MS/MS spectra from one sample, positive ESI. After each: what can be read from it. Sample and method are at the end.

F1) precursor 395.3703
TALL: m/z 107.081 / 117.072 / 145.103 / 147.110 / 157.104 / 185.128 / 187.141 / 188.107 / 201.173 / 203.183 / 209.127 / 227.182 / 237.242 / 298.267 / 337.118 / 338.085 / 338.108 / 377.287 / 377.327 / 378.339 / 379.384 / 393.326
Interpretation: Tentative composition C29H47+. This scan alone may not settle the call. Some main peaks are unassigned, so the spectrum may be mixed. RT = 9.0 min

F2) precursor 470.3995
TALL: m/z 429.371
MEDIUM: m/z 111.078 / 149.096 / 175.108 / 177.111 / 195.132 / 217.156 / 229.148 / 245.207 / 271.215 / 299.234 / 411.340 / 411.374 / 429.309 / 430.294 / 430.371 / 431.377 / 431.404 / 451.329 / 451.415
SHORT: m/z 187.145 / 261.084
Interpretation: Tentative composition C31H52NO2+. This ion alone may not settle the call. Confidence 0.53. RT = 8.9 min.
Annotated peaks: 149.096 C10H13O+; 429.371 C29H49O2+ loss of C2H3N; 430.371 C28H48NO2+ loss of C3H4

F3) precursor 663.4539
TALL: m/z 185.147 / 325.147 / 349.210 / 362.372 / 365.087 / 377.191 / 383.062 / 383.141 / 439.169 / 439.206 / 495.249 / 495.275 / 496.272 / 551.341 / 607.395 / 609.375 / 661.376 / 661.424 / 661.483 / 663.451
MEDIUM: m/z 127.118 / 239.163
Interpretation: The ion is C42H64O4P+. This scan alone may not settle the call. Some main peaks are unassigned, so the spectrum may be mixed. RT = 8.9 min

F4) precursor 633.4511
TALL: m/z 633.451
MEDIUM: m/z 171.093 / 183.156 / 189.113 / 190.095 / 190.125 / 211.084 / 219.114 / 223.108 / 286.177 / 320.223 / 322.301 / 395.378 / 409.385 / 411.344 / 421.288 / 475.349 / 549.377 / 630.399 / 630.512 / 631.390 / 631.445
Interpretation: Tentative composition C39H62NaO5+. This ion alone may not settle the call. RT = 8.8 min

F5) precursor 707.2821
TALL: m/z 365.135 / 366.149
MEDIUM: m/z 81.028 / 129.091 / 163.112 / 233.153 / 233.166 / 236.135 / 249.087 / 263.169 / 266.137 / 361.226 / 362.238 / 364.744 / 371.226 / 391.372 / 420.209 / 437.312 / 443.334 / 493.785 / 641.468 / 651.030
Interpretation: [2M+Na]+ of C20H22O5, probably Di(propylene glycol) dibenzoate, CC(COCC(C)OC(=O)c1ccccc1)OC(=O)c1ccccc1. This ion alone may not settle the call. Confidence 0.73. RT = 9.0 min.
Annotated peaks: 129.091 C7H13O2+; 163.112 C11H15O+; 249.087 C15H14NaO2+

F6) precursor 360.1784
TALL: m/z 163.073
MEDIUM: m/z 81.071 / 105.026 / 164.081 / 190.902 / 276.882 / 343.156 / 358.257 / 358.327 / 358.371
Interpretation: The ion is C20H26NO5+. This scan alone may not settle the call. Some main peaks are unassigned, so the spectrum may be mixed. RT = 8.8 min

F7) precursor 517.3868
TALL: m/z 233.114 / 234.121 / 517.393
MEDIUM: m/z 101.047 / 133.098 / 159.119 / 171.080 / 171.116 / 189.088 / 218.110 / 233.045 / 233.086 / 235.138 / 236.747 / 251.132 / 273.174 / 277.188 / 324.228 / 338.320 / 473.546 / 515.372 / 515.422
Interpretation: Likely formula C30H54O5 ([M+Na]+, ion C30H54NaO5+). This scan alone may not settle the call. Confidence 0.82. RT = 8.8 min.
Annotated peaks: 189.088 C10H14NaO2+; 233.114 C12H18NaO3+; 517.393 C30H54NaO5+ precursor

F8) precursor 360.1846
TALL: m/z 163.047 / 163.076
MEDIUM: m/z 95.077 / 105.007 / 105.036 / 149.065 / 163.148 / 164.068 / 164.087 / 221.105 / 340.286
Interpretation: Tentative composition C13H30NO10+. The call may need more than this one scan. Confidence 0.58. RT = 8.8 min.
Annotated peaks: 163.076 C10H11O2+ loss of C3H19NO8; 163.148 C12H19+ loss of CH11NO10

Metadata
Sample origin: Homo sapiens
Acquired on: maXis
Sample metadata: extract: 80% methanol; material: skin swab; method: reverse phase C18, positive ESI, maXis II; clinical group: deceased; treatment: decomposition of donor body outdoors
Data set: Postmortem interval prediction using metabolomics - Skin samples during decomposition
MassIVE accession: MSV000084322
